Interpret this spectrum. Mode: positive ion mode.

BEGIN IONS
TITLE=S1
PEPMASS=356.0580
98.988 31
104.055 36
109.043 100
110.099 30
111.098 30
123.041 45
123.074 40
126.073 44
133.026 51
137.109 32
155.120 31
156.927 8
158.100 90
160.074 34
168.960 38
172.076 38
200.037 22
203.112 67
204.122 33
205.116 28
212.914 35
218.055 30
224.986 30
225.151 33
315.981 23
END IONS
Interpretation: Fragments with one fitting formula: 155.120 C8H15N2O+, 137.109 C8H13N2+. Retention time: 3.8 min.

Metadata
Acquired on: maXis
Run type: standard
Material: natural product library compound MLS000697724
Method: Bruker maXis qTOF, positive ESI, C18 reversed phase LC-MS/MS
Data set: NIH Natural Products Library
